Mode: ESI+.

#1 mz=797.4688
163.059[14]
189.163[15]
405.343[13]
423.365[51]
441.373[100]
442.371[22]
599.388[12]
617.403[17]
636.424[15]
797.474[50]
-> [M+H]+ of C42H68O14; a weak lead is Soyasaponin III, CC1(C)CC(O)C2(C)CCC3(C)C(=CCC4C5(C)CCC(OC6OC(C(=O)O)C(O)C(O)C6OC6OC(CO)C(O)C(O)C6O)C(C)(CO)C5CCC43C)C2C1 or something close to it. This scan alone may not settle the call. (p = 0.57). Observed at 353 s.
Peaks:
163.059 = C6H11O5+
189.163 = C14H21+
441.373 = C30H49O2+
617.403 = C36H57O8+
636.424 = C36H60O9+•
797.474 = precursor
Possible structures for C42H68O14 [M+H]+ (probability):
Soyasaponin III, CC1(C)CC(O)C2(C)CCC3(C)C(=CCC4C5(C)CCC(OC6OC(C(=O)O)C(O)C(O)C6OC6OC(CO)C(O)C(O)C6O)C(C)(CO)C5CCC43C)C2C1, p=0.57
CC1(C)CC2C3=CCC4C5(C)CCC(OC6OC(C(=O)O)C(O)C(O)C6OC6OC(CO)C(O)C(O)C6O)C(C)(CO)C5CCC4(C)C3(C)CCC2(C)CC1O, p=0.06
not listed, p=0.37

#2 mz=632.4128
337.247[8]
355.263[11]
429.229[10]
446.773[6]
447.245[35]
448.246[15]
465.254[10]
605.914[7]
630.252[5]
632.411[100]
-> Not annotated. Observed at 312 s.

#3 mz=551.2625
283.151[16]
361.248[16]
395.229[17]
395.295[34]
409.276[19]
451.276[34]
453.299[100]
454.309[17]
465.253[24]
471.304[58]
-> Best ion formula, uncertain: C27H44NaO8S+. Observed at 344 s.

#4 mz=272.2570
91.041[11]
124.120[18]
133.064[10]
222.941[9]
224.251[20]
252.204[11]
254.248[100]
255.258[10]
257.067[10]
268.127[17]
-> Best ion formula, uncertain: C16H34NO2+. (p = 0.87). Observed at 359 s.
Peaks:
254.248 = C16H32NO+
Possible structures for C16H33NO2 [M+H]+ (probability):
3-dehydrohexadecasphinganine, CCCCCCCCCCCCCC(=O)C(N)CO, p=0.13
not listed, p=0.87

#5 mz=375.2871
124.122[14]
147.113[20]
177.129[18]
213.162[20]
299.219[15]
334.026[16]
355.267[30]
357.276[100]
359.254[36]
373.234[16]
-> Best ion formula, uncertain: C24H39O3+. Some main peaks are unassigned, so the spectrum may be mixed. Observed at 345 s.

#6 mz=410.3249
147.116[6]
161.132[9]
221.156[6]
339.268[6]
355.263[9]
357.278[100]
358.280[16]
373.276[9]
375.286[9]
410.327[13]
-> [M+NH4]+ of C24H40O4; probably ChenoDeoxyCholic acid, CC(CCC(=O)O)C1CCC2C3C(O)CC4CC(O)CCC4(C)C3CCC12C or a near isomer. Likely class: Steroids and steroid derivatives. (p = 0.77). Observed at 403 s.
Peaks:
147.116 = C11H15+
161.132 = C12H17+
339.268 = C24H35O+
357.278 = C24H37O2+
375.286 = C24H39O3+
410.327 = precursor
Possible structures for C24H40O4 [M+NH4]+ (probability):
Deoxycholic acid, CC(CCC(=O)O)C1CCC2C3CCC4CC(O)CCC4(C)C3CC(O)C12C, p=0.20
Hyodeoxycholic acid, CC(CCC(=O)O)C1CCC2C3CC(O)C4CC(O)CCC4(C)C3CCC12C, p=0.12
ChenoDeoxyCholic acid, CC(CCC(=O)O)C1CCC2C3C(O)CC4CC(O)CCC4(C)C3CCC12C, p=0.08
11beta,12beta-Dihydroxy-5beta-cholan-24-oic Acid, CC(CCC(=O)O)C1CCC2C3CCC4CCCCC4(C)C3C(O)C(O)C12C, p=0.07
CC(CCC(=O)O)C1CCC2C3CCC4CC(O)CCC4(C)C3C(O)CC12C, p=0.06
not listed, p=0.47

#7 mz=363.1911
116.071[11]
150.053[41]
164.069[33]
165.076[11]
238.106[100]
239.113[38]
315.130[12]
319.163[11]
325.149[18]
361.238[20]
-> Best ion formula, uncertain: C19H27N2O5+. This scan alone may not settle the call. (p = 0.83). Observed at 239 s.
Peaks:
116.071 = C5H10NO2+
164.069 = C9H10NO2+
238.106 = C12H16NO4+
319.163 = C17H23N2O4+
Possible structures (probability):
Tretoquinol, COc1cc(CC2NCCc3cc(O)c(O)cc32)cc(OC)c1OC as [M+NH4]+, p=0.08
COc1c(C=O)c(CCN(C)C(=O)NC2CCCCC2)cc2c1OCO2 as [M+H]+, p=0.03
not listed, p=0.89

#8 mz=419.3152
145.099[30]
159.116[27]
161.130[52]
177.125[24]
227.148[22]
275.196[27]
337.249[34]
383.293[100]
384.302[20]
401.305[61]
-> Ion formula C26H43O4+; adduct and structure open. Some main peaks are unassigned, so the spectrum may be mixed. Observed at 390 s.

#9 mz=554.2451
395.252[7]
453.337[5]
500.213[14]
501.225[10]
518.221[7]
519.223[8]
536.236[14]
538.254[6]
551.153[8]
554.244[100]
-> Losses from the precursor: H2O to 536.236, 3 H2O to 500.213. Candidate ion formulas, none certain: C30H34F2N3O5+ (45% of fragment height); C27H35F3N3O6+ (45% of fragment height). Observed at 273 s.

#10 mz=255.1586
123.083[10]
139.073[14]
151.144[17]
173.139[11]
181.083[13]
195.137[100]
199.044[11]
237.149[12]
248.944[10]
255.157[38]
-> Best ion formula, uncertain: C14H23O4+. (p = 0.84). Observed at 314 s.
Peaks:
195.137 = C12H19O2+
255.157 = precursor

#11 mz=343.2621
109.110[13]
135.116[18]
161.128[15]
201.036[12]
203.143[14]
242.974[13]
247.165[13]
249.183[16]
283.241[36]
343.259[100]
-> Losses from the precursor: C2H4O2 to 283.241. By mass alone: 135.116 C10H15+. Observed at 320 s.

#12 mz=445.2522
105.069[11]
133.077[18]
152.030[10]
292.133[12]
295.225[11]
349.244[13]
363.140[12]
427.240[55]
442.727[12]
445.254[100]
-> Best ion formula, uncertain: C24H38NaO6+. Another ion of the same compound would help confirm this. Observed at 325 s.

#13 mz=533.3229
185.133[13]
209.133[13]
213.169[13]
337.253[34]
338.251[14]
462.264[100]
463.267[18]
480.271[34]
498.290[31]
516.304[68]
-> [M+NH4]+ of C26H45NO7S; a weak lead is Taurocholic acid, CC(CCC(=O)NCCS(=O)(=O)O)C1CCC2C3C(O)CC4CC(O)CCC4(C)C3CC(O)C12C or something close to it. Observed at 273 s.

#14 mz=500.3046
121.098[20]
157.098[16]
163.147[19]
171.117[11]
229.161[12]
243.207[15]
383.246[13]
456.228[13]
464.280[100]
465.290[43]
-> Best ion formula, uncertain: C26H46NO6S+. (p = 0.86). Observed at 318 s.
Peaks:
163.147 = C12H19+
171.117 = C13H15+
229.161 = C13H25OS+
383.246 = C18H39O6S+
464.280 = C26H42NO4S+
465.290 = C26H43NO4S+•
Possible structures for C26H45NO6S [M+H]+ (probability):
Taurodeoxycholic acid, CC(CCC(=O)NCCS(=O)(=O)O)C1CCC2C3CCC4CC(O)CCC4(C)C3CC(O)C12C, p=0.10
CC(CCC(=O)NCCS(=O)(=O)O)C1CCC2C3C(O)CC4C(O)CCCC4(C)C3CCC12C, p=0.05
CC(CCC(=O)NCCS(=O)(=O)O)C1CCC2C1C(C)CC1C2C(O)CC2CC(O)CCC21C, p=0.05
not listed, p=0.80

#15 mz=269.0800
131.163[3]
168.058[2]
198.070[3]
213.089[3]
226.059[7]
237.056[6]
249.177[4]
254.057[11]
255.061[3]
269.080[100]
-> Ion formula C16H13O4+; adduct and structure open. Observed at 292 s.

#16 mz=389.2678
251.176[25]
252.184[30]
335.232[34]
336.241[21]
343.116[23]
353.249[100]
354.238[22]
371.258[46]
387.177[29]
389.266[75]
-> Best ion formula, uncertain: C24H37O4+. Some main peaks are unassigned, so the spectrum may be mixed. Observed at 227 s.

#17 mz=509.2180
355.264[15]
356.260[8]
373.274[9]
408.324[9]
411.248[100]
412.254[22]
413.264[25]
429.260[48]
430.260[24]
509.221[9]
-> Best ion formula, uncertain: C24H38NaO8S+. This scan alone may not settle the call. (p = 0.69). Observed at 277 s.
Peaks:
411.248 = C24H36NaO4+
413.264 = C24H38NaO4+
429.260 = C24H38NaO5+
509.221 = precursor

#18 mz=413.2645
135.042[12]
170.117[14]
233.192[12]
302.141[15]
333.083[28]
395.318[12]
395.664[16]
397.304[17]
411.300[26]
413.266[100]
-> Best ion formula, uncertain: C24H38NaO4+. Another ion of the same compound would help confirm this. Some main peaks are unassigned, so the spectrum may be mixed. Observed at 375 s.

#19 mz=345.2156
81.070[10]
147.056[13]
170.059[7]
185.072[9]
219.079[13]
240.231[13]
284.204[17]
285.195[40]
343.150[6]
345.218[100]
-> Losses from the precursor: C2H4O2 to 285.195. By mass alone: 81.070 C6H9+. Observed at 346 s.

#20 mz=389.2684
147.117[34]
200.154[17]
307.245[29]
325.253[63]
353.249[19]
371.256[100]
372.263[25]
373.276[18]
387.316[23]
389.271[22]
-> C24H37O4+; most likely C24H36O4 as [M+H]+. No structure assigned. (p = 0.76). Observed at 378 s.
Peaks:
147.117 = C11H15+
325.253 = C23H33O+
371.256 = C24H35O3+
372.263 = C24H36O3+•
389.271 = precursor
Possible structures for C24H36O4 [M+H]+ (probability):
3,12-Diketocholanic acid, CC(CCC(=O)O)C1CCC2C3CCC4CC(=O)CCC4(C)C3CC(=O)C12C, p=0.25
9(11),(5beta)-Cholenic acid-3alpha-ol-12-one, CC(CCC(=O)O)C1CCC2C3CCC4CC(O)CCC4(C)C3=CC(=O)C12C, p=0.08
3alpha-Hydroxy-12-oxo-5beta-chol-8-en-24-oic Acid, CC(CCC(=O)O)C1CCC2C3=C(CC(=O)C21C)C1(C)CCC(O)CC1CC3, p=0.07
not listed, p=0.60

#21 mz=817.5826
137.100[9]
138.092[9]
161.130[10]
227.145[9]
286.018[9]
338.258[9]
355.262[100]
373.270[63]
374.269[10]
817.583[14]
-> Best ion formula, uncertain: C48H81O10+. (p = 0.79). Observed at 337 s.
Peaks:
355.262 = C24H35O2+
817.583 = precursor

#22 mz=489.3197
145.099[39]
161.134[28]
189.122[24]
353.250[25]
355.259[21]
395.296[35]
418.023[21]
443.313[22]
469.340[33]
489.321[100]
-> Ion formula C29H45O6+; adduct and structure open. This scan alone may not settle the call. Some main peaks are unassigned, so the spectrum may be mixed. Observed at 270 s.

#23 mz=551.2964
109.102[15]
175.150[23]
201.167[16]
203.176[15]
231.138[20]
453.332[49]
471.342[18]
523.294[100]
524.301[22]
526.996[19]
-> Best ion formula, uncertain: C28H48NaO7S+. This scan alone may not settle the call. Observed at 270 s.

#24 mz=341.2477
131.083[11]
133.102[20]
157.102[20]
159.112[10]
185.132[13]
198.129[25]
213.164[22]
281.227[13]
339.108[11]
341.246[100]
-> Best ion formula, uncertain: C23H33O2+. This scan alone may not settle the call. Observed at 256 s.

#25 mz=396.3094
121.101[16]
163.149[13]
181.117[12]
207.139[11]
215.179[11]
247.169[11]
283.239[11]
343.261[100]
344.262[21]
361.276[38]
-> C23H42NO4+; most likely C23H38O4 as [M+NH4]+. No structure assigned. (p = 0.79). Observed at 370 s.
Peaks:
121.101 = C9H13+
215.179 = C16H23+
343.261 = C23H35O2+

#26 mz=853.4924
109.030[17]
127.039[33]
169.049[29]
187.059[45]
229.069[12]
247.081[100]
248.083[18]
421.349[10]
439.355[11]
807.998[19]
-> Best ion formula, uncertain: C45H73O15+. (p = 0.89). Observed at 379 s.
Peaks:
127.039 = C6H7O3+
169.049 = C8H9O4+
187.059 = C8H11O5+
229.069 = C10H13O6+
247.081 = C10H15O7+
421.349 = C23H49O6+
439.355 = C30H47O2+

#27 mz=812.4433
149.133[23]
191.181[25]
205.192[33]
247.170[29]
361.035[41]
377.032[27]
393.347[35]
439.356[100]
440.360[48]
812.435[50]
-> Ion formula C41H66NO15+; adduct and structure open. This scan alone may not settle the call. Observed at 409 s.

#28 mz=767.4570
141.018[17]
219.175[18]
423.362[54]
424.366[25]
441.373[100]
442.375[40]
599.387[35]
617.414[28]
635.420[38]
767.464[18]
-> By mass alone: 141.018 C6H5O4+. Observed at 357 s.

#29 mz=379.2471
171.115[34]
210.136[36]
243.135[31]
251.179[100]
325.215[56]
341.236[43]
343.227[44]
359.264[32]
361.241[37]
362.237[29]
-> Ion formula C22H35O5+; adduct and structure open. Some main peaks are unassigned, so the spectrum may be mixed. Observed at 266 s.

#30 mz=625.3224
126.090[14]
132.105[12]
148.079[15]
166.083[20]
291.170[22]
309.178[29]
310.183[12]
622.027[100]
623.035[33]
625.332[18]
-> Best ion formula, uncertain: C33H45N4O8+. This spectrum alone may not be enough to confirm it. Some main peaks are unassigned, so the spectrum may be mixed. Observed at 265 s.

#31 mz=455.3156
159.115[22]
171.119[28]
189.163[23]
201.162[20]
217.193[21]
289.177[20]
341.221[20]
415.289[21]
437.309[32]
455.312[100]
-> Best ion formula, uncertain: C29H43O4+. This scan alone may not settle the call. Observed at 368 s.

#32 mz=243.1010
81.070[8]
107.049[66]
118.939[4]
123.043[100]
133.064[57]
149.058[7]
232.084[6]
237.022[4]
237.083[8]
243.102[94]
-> Candidate ion formulas, none certain: C15H15O3+ (48% of fragment height). If C15H15O3+: fragment formulas: 133.064 C9H9O+, 123.043 C7H7O2+, 107.049 C7H7O+, 81.070 C6H9+. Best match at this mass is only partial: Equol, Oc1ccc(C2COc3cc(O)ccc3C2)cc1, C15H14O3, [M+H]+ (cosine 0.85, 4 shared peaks). Observed at 259 s.

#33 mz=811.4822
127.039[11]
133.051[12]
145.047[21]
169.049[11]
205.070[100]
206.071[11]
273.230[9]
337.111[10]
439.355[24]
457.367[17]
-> Best ion formula, uncertain: C43H71O14+. (p = 0.89). Observed at 346 s.
Peaks:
127.039 = C6H7O3+
169.049 = C8H9O4+
205.070 = C8H13O6+
337.111 = C13H21O10+
439.355 = C30H47O2+
457.367 = C30H49O3+

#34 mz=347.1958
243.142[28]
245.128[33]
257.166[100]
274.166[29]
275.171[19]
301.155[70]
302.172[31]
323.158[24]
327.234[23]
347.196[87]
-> Losses from the precursor: C2H6O to 301.155. Observed at 267 s.

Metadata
Mass spectrometer: maXis
Study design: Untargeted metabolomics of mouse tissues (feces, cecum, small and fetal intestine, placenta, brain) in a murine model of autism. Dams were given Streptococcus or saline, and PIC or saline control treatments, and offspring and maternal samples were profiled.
Run type: pooled QC
Study: CalTech murine model autism study
Keywords: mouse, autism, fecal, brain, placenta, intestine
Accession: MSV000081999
